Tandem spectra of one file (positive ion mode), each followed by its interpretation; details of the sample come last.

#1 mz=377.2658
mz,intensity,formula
107.0852,368,C8H11+
119.0852,260,C9H11+
121.0999,382,C9H13+
135.1165,999,C10H15+
161.1320,388,C12H17+
175.1478,518,C13H19+
215.1806,403,C16H23+ (loss of C7H14O4)
301.2150,329,C20H29O2+ (loss of C3H8O2)
357.2778,979,
358.2824,235,
Result: Ion formula probably C23H37O4+. A better scan would help confirm this. Confidence 0.74. Elutes at 8.4 min.

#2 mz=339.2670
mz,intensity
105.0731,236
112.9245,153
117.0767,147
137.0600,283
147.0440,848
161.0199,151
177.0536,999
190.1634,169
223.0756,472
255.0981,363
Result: Ion formula probably C24H35O+. A better scan would help confirm this. Some main peaks are unassigned, so the spectrum may be mixed. Elutes at 8.4 min.

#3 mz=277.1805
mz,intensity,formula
105.0716,149,C8H9+ (loss of C9H16O3)
109.0661,183,C7H9O+ (loss of C10H16O2)
119.0850,125,C9H11+ (loss of C8H14O3)
125.0589,136,C7H9O2+ (loss of C10H16O)
135.0851,128,
137.0616,999,C8H9O2+ (loss of C9H16O)
138.0644,162,
147.1199,172,
149.0227,125,C8H5O3+ (loss of C9H20)
175.1122,190,C12H15O+ (loss of C5H10O2)
Result: Ion formula probably C17H25O3+. Confidence 0.79. Elutes at 8.5 min.

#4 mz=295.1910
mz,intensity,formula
91.0557,84,C7H7+
111.0448,87,C6H7O2+ (loss of C11H20O2)
125.0584,81,C7H9O2+ (loss of C10H18O2)
137.0608,999,C8H9O2+ (loss of C9H18O2)
138.0630,184,
145.1002,103,C11H13+ (loss of C6H14O4)
151.0740,90,C9H11O2+ (loss of C8H16O2)
161.0940,108,
181.1270,94,
231.1825,111,
Result: Ion formula probably C17H27O4+. Confidence 0.57. Elutes at 8.5 min.

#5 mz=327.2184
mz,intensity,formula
109.0671,85,
111.0462,69,C6H7O2+
137.0614,999,C8H9O2+ (loss of C10H22O3)
138.0659,117,
147.0795,90,C10H11O+ (loss of C8H20O4)
161.0979,94,C11H13O+ (loss of C7H18O4)
185.1340,72,
203.1819,69,C15H23+ (loss of C3H8O5)
231.1762,91,C16H23O+ (loss of C2H8O4)
277.1848,152,
Result: Ion C18H31O5+, likely [M+H]+ of C18H30O5; structure open. A better scan would help confirm this. Confidence 0.91. Elutes at 8.6 min.
Structure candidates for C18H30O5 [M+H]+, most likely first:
  37% 11-(2-methoxy-3,4-dimethyl-5-oxofuran-2-yl)undecanoic acid, COC1(CCCCCCCCCCC(=O)O)OC(=O)C(C)=C1C
  10% COC(=O)CCCCCCCCCCC1(O)OC(=O)C(C)=C1C
  53% not listed

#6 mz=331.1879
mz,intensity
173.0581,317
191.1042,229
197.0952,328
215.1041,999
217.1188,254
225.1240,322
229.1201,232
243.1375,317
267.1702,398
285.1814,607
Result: Ion formula probably C20H27O4+. A better scan would help confirm this. Some main peaks are unassigned, so the spectrum may be mixed. Elutes at 8.6 min.

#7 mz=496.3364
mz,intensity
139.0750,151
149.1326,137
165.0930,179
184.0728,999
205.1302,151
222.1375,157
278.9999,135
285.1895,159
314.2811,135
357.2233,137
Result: Composition C24H51NO7P+; not identified further. A better scan would help confirm this. Elutes at 9.0 min.

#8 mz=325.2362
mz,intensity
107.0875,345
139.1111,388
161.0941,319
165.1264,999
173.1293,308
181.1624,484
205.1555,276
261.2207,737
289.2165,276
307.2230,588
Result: Ion formula probably C19H33O4+. Elutes at 9.0 min.

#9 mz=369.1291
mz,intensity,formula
117.0325,265,
136.0501,157,
145.0269,896,C7H6NaO2+
146.0334,164,
149.0586,183,
161.0593,375,
177.0527,999,C8H10NaO3+ (loss of C11H12O3)
193.0623,138,C12H10NaO+ (loss of C7H12O5)
253.0831,185,C14H14NaO3+ (loss of C5H8O3)
285.1063,380,
Result: Ion formula probably C19H22NaO6+. Confidence 0.66. Elutes at 9.0 min.

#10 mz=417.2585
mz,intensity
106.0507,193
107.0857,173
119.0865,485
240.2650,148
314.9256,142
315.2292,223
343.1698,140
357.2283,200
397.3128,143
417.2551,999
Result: Formula candidates: C20H37N2O7+ 0.09. Elutes at 9.1 min.

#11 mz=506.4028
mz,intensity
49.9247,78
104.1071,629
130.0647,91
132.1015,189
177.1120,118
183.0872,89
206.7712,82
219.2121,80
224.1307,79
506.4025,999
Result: By mass alone: 104.1071 C5H14NO+. Elutes at 9.2 min.

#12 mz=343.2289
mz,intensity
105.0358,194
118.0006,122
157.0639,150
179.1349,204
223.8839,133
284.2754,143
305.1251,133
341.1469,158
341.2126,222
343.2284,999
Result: Ion formula probably C22H31O3+. A better scan would help confirm this. Some main peaks are unassigned, so the spectrum may be mixed. Elutes at 9.3 min.

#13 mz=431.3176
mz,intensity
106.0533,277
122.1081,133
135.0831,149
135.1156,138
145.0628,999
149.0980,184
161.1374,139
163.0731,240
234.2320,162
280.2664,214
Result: Ion formula probably C27H43O4+. A better scan would help confirm this. Some main peaks are unassigned, so the spectrum may be mixed. Elutes at 9.3 min.

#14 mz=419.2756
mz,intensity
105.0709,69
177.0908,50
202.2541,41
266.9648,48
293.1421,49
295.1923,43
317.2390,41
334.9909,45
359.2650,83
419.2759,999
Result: Ion formula probably C25H39O5+. A better scan would help confirm this. Elutes at 9.5 min.

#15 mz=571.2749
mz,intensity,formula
112.0767,244,C6H10NO+
166.0868,261,C9H12NO2+
192.1002,316,
201.0537,306,C12H9O3+
310.1447,413,C19H20NO3+
336.1562,241,
373.1083,426,C23H17O5+ (loss of C11H22N2O)
458.1893,349,
486.1901,999,C29H28NO6+ (loss of C5H11N)
487.1940,425,
Result: Ion C34H39N2O6+, likely [M+H]+ of C34H38N2O6; structure open. Class: Benzodioxoles. A better scan would help confirm this. Confidence 0.87. Elutes at 9.6 min.
Structure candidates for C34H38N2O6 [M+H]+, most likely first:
  23% O=C(C1C=CC(c2ccc3c(c2)OCO3)C(C=Cc2ccc3c(c2)OCO3)C1C(=O)N1CCCCC1)N1CCCCC1
  10% O=C(C1C=CC(c2ccc3c(c2)OCO3)C(C(=O)N2CCCCC2)C1C=Cc1ccc2c(c1)OCO2)N1CCCCC1
  4% Pipercyclobutanamide A(rel), O=C(C=CC1C(C=Cc2ccc3c(c2)OCO3)C(C(=O)N2CCCCC2)C1c1ccc2c(c1)OCO2)N1CCCCC1
  4% O=C(C=CC1C(c2ccc3c(c2)OCO3)C=CC(C(=O)N2CCCCC2)C1c1ccc2c(c1)OCO2)N1CCCCC1
  59% not listed

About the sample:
Organism: Homo sapiens
MS platform: maXis
Study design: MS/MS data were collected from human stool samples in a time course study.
Method: maXis instrument, MS/MS
Material: stool
Project: Human Stool Study from Human Stool
Keywords: Human, Time Course, Stool
